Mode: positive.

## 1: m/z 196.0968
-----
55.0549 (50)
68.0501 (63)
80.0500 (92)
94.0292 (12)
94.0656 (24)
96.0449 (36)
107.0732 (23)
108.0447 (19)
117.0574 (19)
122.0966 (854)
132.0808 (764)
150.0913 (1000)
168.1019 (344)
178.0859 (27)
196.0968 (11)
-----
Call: [M+H]+ of C10H13NO3; best candidate, uncertain: 2-(2-formylpyrrol-1-yl)-3-methylbutanoic acid, CC(C)C(C(=O)O)n1cccc1C=O. (p = 0.56). Observed at 3.3 min.
Assigned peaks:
  55.0549: C4H7+
  68.0501: C4H6N+
  80.0500: C5H6N+
  122.0966: C8H12N+ loss of C2H2O3
  132.0808: C9H10N+ loss of CH2O2 + H2O
  150.0913: C9H12NO+ loss of CH2O2
  168.1019: C9H14NO2+ loss of CO
  196.0968: precursor
Candidates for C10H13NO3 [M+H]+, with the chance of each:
  2-(2-formylpyrrol-1-yl)-3-methylbutanoic acid, CC(C)C(C(=O)O)n1cccc1C=O (0.56)
  5-formyl-4-(2-methylpropyl)-1H-pyrrole-3-carboxylic acid, CC(C)Cc1c(C(=O)O)c[nH]c1C=O (0.04)
  3-tert-butyl-4-formyl-1H-pyrrole-2-carboxylic acid, CC(C)(C)c1c(C=O)c[nH]c1C(=O)O (0.03)
  none of these (0.37)

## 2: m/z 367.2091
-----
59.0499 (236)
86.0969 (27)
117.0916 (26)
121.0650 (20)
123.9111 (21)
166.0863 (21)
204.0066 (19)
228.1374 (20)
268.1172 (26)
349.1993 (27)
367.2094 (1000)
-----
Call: Losses from the precursor: H2O to 349.1993. Low-mass fragments fit 121.0650 C8H9O+, 117.0916 C6H13O2+, 86.0969 C5H12N+. Observed at 3.3 min.

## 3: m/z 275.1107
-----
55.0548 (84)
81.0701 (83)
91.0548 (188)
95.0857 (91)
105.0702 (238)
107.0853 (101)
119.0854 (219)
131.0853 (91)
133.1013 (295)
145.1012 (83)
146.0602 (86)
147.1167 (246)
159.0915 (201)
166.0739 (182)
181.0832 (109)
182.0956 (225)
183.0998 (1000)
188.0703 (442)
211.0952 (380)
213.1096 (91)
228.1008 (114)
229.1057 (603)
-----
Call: Ion formula probably C15H16NO4+. What was isolated is the M+1 isotope of that ion. Observed at 3.3 min.

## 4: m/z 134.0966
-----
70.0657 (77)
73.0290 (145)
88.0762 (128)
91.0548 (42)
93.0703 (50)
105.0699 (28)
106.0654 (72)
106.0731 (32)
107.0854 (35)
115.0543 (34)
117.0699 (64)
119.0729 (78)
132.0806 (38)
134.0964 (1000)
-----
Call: Composition C9H12N+; not identified further. (p = 1.00). Observed at 3.3 min.
Assigned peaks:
  70.0657: C4H8N+ loss of C5H4
  91.0548: C7H7+ loss of C2H5N
  93.0703: C7H9+ loss of C2H3N
  105.0699: C8H9+ loss of CH3N
  106.0654: C7H8N+ loss of C2H4
  107.0854: C8H11+ loss of HCN
  117.0699: C9H9+ loss of NH3
  119.0729: C8H9N+•
  134.0964: precursor

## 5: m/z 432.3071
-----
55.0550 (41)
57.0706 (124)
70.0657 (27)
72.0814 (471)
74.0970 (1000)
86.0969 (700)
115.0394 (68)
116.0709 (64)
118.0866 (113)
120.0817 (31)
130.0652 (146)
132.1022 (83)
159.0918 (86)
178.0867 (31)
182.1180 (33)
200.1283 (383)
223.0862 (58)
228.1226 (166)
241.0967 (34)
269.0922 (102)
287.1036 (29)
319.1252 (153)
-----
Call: C21H42N3O6+; most likely C21H38N2O6 as [M+NH4]+. No structure assigned. Likely class: Carboxylic acids and derivatives. (p = 0.75). Observed at 3.4 min.
Assigned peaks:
  55.0550: C4H7+
  57.0706: C4H9+
  72.0814: C4H10N+
  74.0970: C4H12N+
  86.0969: C5H12N+
  115.0394: C5H7O3+
  116.0709: C5H10NO2+
  118.0866: C5H12NO2+
  130.0652: C9H8N+
  132.1022: C6H14NO2+
  159.0918: C10H11N2+
  200.1283: C10H18NO3+
  228.1226: C11H18NO4+

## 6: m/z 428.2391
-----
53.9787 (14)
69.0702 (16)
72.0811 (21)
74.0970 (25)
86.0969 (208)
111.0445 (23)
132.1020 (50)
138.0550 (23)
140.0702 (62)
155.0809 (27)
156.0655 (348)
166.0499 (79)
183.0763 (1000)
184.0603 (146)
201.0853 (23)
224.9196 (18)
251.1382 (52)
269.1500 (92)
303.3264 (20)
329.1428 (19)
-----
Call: Candidate ion formulas, none certain: C20H34N3O7+ (75% of fragment height). The first would be C20H33N3O7 as [M+H]+. If C20H34N3O7+: fragments: 269.1500 C13H21N2O4+, 184.0603 C8H10NO4+, 183.0763 C8H11N2O3+, 166.0499 C8H8NO3+, 156.0655 C7H10NO3+, 140.0702 C7H10NO2+, 132.1020 C6H14NO2+, 86.0969 C5H12N+. Observed at 3.3 min.

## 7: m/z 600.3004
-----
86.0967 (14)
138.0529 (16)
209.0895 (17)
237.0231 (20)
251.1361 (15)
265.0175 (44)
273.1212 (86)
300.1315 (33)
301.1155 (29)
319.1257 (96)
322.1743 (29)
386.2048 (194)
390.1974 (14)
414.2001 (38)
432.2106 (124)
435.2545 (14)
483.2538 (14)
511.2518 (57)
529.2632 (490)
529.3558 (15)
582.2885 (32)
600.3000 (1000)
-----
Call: Ion formula probably C28H43N5NaO8+. (p = 0.51). Observed at 3.3 min.
Assigned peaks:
  237.0231: C6H6N4NaO5+
  273.1212: C13H18N2NaO3+
  300.1315: C11H18N5O5+
  301.1155: C11H17N4O6+
  319.1257: C11H19N4O7+
  322.1743: C14H25N3NaO4+
  529.2632: C25H38N4NaO7+ loss of C3H5NO
  600.3000: precursor

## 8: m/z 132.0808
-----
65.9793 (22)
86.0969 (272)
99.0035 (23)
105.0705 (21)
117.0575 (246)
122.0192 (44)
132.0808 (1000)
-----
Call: Composition C9H10N+; not identified further. A better scan would help confirm this. Observed at 3.3 min.

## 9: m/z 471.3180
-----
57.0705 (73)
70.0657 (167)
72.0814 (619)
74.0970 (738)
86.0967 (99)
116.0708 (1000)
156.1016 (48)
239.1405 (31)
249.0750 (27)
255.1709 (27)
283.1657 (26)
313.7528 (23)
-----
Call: Candidate ion formulas, none certain: C23H43N4O6+ (83% of fragment height). The first would be C23H42N4O6 as [M+H]+. If C23H43N4O6+: assigned ions: 156.1016 C8H14NO2+, 116.0708 C5H10NO2+, 86.0967 C5H12N+, 74.0970 C4H12N+, 72.0814 C4H10N+, 70.0657 C4H8N+, 57.0705 C4H9+. Observed at 3.3 min.

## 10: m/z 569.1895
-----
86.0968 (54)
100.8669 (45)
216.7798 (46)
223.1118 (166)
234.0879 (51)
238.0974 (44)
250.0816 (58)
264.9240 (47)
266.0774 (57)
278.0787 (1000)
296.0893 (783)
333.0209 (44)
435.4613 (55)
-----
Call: Ion formula probably C30H30N2NaO8+. (p = 0.75). Observed at 3.3 min.
Assigned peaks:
  86.0968: C5H12N+
  223.1118: C16H15O+
  278.0787: C15H13NNaO3+
  296.0893: C15H15NNaO4+

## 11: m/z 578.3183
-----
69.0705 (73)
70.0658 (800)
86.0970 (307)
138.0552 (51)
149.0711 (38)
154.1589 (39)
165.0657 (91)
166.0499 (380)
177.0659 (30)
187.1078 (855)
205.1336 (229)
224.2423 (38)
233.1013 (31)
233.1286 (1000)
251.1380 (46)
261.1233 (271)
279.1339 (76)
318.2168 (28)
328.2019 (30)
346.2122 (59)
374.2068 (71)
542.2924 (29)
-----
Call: Ion formula probably C28H44N5O8+. (p = 0.51). Observed at 3.3 min.
Assigned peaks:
  69.0705: C5H9+
  70.0658: C4H8N+
  86.0970: C5H12N+
  138.0552: C7H8NO2+
  165.0657: C8H9N2O2+
  166.0499: C8H8NO3+
  187.1078: C8H15N2O3+
  205.1336: C12H17N2O+
  233.1286: C13H17N2O2+
  261.1233: C14H17N2O3+
  279.1339: C14H19N2O4+
  346.2122: C19H28N3O3+

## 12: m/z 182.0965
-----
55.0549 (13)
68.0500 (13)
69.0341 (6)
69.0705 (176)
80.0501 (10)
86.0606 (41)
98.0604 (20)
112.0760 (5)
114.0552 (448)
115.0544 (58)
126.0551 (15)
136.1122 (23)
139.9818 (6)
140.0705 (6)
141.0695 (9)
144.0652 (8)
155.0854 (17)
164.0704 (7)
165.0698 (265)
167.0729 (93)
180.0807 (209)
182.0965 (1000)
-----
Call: C13H12N+; most likely C13H11N as [M+H]+. No structure assigned. Observed at 3.3 min.

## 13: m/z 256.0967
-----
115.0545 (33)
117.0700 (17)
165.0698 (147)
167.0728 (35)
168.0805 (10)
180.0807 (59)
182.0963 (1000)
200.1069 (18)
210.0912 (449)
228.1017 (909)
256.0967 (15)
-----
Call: C15H14NO3+; most likely C15H13NO3 as [M+H]+. No structure assigned. (p = 0.80). Observed at 3.3 min.
Assigned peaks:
  165.0698: C13H9+ loss of C2H5NO3
  180.0807: C13H10N+ loss of C2H4O3
  182.0963: C13H12N+ loss of C2H2O3
  210.0912: C14H12NO+ loss of CH2O2
  228.1017: C14H14NO2+ loss of CO
  256.0967: precursor
Candidates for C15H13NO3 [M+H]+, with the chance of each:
  O=Cc1ccc2n1C(Cc1ccccc1)C(=O)OC2 (0.31)
  none of these (0.69)

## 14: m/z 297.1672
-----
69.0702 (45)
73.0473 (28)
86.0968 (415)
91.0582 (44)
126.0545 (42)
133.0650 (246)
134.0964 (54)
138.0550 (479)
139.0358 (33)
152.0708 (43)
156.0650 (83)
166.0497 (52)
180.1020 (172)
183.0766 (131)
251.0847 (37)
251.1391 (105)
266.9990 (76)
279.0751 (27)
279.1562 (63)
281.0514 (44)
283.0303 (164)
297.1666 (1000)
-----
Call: Losses from the precursor: H2O to 279.1562. Low-mass fragments fit 134.0964 C9H12N+, 86.0968 C5H12N+, 69.0702 C5H9+. Observed at 3.3 min.

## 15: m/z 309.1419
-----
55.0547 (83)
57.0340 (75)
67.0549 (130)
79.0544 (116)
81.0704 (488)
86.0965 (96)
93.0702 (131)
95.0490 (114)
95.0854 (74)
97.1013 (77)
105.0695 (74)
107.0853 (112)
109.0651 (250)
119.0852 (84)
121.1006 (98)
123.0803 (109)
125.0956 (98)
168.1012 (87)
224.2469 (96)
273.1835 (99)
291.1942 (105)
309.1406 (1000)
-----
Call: Low-mass fragments fit 123.0803 C8H11O+, 109.0651 C7H9O+, 97.1013 C7H13+, 95.0854 C7H11+, 95.0490 C6H7O+, 93.0702 C7H9+, 86.0965 C5H12N+, 81.0704 C6H9+, 79.0544 C6H7+, 67.0549 C5H7+, 57.0340 C3H5O+, 55.0547 C4H7+. Observed at 3.4 min.

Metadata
The study covers: Botrytis cinerea, Bacillus subtilis
MS platform: Q Exactive HF
Sample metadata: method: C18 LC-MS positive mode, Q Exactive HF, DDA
Data set: Botrytis-Bacillus - Interaction
